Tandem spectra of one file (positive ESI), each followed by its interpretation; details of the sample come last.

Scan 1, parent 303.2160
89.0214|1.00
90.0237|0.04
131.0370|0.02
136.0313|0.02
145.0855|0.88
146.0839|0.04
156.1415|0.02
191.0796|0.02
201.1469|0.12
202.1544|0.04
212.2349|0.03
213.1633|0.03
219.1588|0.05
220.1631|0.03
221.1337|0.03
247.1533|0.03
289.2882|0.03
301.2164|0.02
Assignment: Composition C16H31O5+; not identified further. This scan alone may not settle the call. Some main peaks are unassigned, so the spectrum may be mixed. It comes off at 400 s.

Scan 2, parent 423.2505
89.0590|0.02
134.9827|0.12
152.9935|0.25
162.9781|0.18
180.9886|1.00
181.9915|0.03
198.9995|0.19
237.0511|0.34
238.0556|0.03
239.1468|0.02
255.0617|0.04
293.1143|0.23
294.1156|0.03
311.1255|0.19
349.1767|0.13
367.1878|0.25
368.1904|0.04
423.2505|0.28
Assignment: Likely dibutyl 2-dibutoxyphosphorylbutanedioate, CCCCOC(=O)CC(C(=O)OCCCC)P(=O)(OCCCC)OCCCC (C20H39O7P, [M+H]+). Confidence 0.76. It comes off at 403 s.
Fragment ions: 152.9935 = C3H6O5P+; 162.9781 = C4H4O5P+; 180.9886 = C4H6O6P+; 198.9995 = C4H8O7P+; 237.0511 = C8H14O6P+ loss of C12H26O; 255.0617 = C8H16O7P+ loss of C12H24; 293.1143 = C12H22O6P+ loss of C8H18O; 311.1255 = C12H24O7P+ loss of C8H16; 349.1767 = C16H30O6P+ loss of C4H10O; 367.1878 = C16H32O7P+ loss of C4H8; 423.2505 = precursor
Candidates for C20H39O7P [M+H]+, with the chance of each: 76% dibutyl 2-dibutoxyphosphorylbutanedioate, CCCCOC(=O)CC(C(=O)OCCCC)P(=O)(OCCCC)OCCCC; 24% other

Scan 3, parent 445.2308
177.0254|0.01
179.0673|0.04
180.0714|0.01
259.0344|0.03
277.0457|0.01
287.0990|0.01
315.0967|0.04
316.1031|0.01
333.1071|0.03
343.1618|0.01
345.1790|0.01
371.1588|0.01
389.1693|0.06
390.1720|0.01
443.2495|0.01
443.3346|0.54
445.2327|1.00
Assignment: Tentative composition C20H39NaO7P+. It comes off at 404 s.

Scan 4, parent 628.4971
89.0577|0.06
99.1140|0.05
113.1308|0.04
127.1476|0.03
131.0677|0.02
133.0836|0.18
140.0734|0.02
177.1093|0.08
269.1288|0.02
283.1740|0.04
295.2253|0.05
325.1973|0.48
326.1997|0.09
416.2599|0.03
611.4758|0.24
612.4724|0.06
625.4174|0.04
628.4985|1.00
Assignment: Tentative composition C32H70NO10+. This scan alone may not settle the call. It comes off at 404 s.

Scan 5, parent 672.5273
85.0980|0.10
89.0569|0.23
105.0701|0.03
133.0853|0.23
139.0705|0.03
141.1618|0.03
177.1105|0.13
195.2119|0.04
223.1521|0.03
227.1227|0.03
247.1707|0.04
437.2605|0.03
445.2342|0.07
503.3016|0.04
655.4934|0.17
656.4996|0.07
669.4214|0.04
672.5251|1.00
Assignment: Tentative composition C34H74NO11+. It comes off at 405 s.

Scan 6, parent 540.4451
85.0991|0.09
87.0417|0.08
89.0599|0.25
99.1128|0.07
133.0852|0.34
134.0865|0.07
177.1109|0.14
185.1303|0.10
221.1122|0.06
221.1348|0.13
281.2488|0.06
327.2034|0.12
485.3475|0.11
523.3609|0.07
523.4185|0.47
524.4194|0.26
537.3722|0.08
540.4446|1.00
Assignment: Likely formula C28H58O8 ([M+NH4]+, ion C28H62NO8+). It comes off at 405 s.

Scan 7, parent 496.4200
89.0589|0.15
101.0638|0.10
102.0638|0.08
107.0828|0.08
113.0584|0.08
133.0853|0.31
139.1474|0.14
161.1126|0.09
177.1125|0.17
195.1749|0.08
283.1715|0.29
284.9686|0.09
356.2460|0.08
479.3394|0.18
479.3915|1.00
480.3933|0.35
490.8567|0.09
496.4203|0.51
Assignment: Likely formula C26H54O7 ([M+NH4]+, ion C26H58NO7+). Confidence 0.75. It comes off at 405 s.
Fragment ions: 139.1474 = C10H19+; 195.1749 = C13H23O+; 479.3915 = C26H55O7+ loss of NH3; 496.4203 = precursor
Candidates for C26H54O7 [M+NH4]+, with the chance of each: 38% 3,6,9,12,15,18-Hexaoxadotriacontan-1-ol, CCCCCCCCCCCCCCOCCOCCOCCOCCOCCOCCO; 62% other

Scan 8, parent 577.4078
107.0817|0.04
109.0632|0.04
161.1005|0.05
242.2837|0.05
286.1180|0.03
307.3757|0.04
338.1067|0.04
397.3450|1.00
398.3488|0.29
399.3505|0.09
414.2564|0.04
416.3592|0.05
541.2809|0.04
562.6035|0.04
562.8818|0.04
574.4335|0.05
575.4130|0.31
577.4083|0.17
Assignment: Tentative composition C34H57O7+. This scan alone may not settle the call. Confidence 0.78. It comes off at 416 s.
Fragment ions: 397.3450 = C28H45O+ loss of C6H12O6; 577.4083 = precursor
Candidates for C34H56O7 [M+H]+, with the chance of each: 7% CC1CCC2(CC3CC4C5CCC6CC(OC7OC(CO)C(O)C(O)C7O)CCC6(C)C5CCC4(C)C3C2C)OC1; 6% CC(C)C(C)CCC(C)C1CCC2C3CC=C4CC(OC5OC(CO)C(O)C(O)C5O)CCC4(C)C3C(=O)CC12C; 87% other

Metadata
Source: Homo sapiens
Mass spectrometer: maXis
Study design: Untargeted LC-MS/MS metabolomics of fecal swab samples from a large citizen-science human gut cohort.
Material: feces
Extract: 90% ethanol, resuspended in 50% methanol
Dataset: AmericanGut3K dataset
Accession: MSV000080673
